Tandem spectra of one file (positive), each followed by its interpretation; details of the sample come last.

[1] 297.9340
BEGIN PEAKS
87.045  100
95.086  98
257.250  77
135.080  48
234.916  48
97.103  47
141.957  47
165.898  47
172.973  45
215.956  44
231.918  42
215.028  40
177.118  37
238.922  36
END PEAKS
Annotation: By mass alone: 95.086 C7H11+, 87.045 C4H7O2+. Elutes at 1.9 min.

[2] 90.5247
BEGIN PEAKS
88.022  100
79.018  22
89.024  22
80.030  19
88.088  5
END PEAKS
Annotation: No confident match or formula. Elutes at 3.1 min.

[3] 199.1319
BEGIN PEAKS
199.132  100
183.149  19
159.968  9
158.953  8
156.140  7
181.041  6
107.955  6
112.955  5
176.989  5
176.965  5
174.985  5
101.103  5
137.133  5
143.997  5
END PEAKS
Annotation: By mass alone: 137.133 C10H17+. Elutes at 3.4 min.

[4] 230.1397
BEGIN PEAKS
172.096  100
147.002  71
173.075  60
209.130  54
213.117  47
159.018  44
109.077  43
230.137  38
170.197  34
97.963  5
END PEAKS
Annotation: Best ion formula, uncertain: C11H20NO4+. Much of the strong signal is not assigned to this ion. Elutes at 6.6 min.

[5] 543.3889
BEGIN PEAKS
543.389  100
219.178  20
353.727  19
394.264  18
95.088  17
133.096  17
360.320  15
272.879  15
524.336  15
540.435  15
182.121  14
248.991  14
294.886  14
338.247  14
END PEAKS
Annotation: By mass alone: 133.096 C5H13N2O2+. Elutes at 8.3 min.

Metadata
Mass spectrometer: maXis
Run type: blank
Method: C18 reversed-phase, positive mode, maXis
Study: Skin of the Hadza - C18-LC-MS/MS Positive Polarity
Tags: food, honey, plants, environment
